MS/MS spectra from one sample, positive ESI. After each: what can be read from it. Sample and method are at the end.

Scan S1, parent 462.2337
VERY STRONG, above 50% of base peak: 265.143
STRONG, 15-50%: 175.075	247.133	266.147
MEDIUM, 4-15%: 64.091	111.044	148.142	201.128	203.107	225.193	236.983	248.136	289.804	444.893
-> C21H36NO10+; most likely C21H32O10 as [M+NH4]+. No structure assigned. A better scan would help confirm this. RT = 1.9 min.
Ranked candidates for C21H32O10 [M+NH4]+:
- 0.19 dihydrophaseic acid 4-O-glucoside, CC(C=CC1(O)C2(C)COC1(C)CC(OC1OC(CO)C(O)C(O)C1O)C2)=CC(=O)O
- 0.10 CC1C2(OC3OC(CO)C(O)C(O)C3O)CC34CC(=O)OC3(CC(O)C4C)C1(C)CO2
- 0.71 something else
Fragment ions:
- 111.044: C6H7O2+
- 175.075: C11H11O2+
- 201.128: C14H17O+
- 203.107: C13H15O2+
- 247.133: C15H19O3+
- 265.143: C15H21O4+

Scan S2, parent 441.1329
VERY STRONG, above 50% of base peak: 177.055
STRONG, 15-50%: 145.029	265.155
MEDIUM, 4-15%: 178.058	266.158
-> Candidate ion formulas, none certain: C19H25N2O8S+ (89% of fragment height). The first would be C19H24N2O8S as [M+H]+. If C19H25N2O8S+: fragments: 265.155 C14H21N2O3+, 177.055 C10H9O3+, 145.029 C9H5O2+. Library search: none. RT = 3.3 min

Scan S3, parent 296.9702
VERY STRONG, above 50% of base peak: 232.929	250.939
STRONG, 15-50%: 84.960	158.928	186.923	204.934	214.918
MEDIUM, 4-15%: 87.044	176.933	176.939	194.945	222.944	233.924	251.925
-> Likely inorganic or metal-containing ion. RT = 8.5 min

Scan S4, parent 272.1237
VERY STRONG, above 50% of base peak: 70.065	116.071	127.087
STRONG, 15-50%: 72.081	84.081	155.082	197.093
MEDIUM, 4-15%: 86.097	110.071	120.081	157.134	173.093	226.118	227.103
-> C11H18N3O5+; most likely C11H17N3O5 as [M+H]+. No structure assigned. RT = 0.5 min.
Ranked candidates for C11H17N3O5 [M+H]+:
- 0.17 CC(C)C1N=C(O)C(CC(=O)NCC(=O)O)N=C1O (in silico)
- 0.83 something else
Fragment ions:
- 70.065: C4H8N+
- 72.081: C4H10N+
- 84.081: C5H10N+
- 86.097: C5H12N+
- 110.071: C5H8N3+
- 116.071: C5H10NO2+
- 120.081: C8H10N+
- 127.087: C6H11N2O+
- 155.082: C7H11N2O2+
- 157.134: C8H17N2O+
- 173.093: C7H13N2O3+ (C4H5NO2 lost)
- 197.093: C9H13N2O3+ (C2H5NO2 lost)
- 226.118: C10H16N3O3+ (CH2O2 lost)
- 227.103: C10H15N2O4+ (CH3NO lost)

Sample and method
Organism or sample type: Mus musculus
Acquired on: Q Exactive
Study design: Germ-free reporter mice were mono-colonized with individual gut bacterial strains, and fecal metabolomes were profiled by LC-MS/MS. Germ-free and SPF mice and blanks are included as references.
Material: feces
Treatment: mono-colonized with Escherichia coli
Study: Mono-Colonized GF Reporter Mice
Accession: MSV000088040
